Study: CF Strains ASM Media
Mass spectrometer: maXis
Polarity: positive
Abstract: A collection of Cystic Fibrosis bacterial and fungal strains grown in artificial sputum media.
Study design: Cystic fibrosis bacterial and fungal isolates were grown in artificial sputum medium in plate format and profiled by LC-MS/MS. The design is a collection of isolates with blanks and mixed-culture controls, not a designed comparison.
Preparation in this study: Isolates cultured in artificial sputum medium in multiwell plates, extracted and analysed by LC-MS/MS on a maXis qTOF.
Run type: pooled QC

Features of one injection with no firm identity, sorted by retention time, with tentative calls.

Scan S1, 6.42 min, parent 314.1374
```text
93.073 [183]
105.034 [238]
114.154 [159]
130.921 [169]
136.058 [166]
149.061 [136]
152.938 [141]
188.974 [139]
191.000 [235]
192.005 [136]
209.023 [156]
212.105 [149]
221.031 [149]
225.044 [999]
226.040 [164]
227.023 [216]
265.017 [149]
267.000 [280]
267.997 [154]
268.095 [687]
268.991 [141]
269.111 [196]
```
Tentatively Coumarin 314, CCOC(=O)c1cc2cc3c4c(c2oc1=O)CCCN4CCC3 (C18H19NO4, [M+H]+). Some main peaks are unassigned, so the spectrum may be mixed.

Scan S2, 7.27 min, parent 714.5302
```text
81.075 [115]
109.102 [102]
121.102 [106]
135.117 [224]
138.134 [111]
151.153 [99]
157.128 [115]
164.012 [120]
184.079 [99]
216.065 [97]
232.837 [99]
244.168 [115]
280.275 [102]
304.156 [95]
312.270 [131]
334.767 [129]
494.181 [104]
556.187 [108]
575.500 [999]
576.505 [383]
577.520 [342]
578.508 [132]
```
Fragments with one fitting formula: 135.117 C10H15+, 121.102 C9H13+, 109.102 C8H13+.

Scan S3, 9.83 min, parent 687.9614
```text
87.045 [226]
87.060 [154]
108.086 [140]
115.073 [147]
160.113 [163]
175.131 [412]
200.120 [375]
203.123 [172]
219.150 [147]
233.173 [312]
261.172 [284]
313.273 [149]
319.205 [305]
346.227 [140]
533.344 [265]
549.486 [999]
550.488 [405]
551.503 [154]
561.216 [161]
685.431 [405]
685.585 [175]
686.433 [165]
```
Fragments with one fitting formula: 160.113 C11H14N+, 87.045 C4H7O2+.

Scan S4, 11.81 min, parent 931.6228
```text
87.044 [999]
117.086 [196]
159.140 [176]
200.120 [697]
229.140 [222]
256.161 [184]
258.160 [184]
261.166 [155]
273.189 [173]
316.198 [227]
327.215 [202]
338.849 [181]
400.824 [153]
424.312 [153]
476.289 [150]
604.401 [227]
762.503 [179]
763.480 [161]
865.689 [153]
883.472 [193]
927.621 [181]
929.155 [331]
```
Fragments with one fitting formula: 87.044 C4H7O2+.
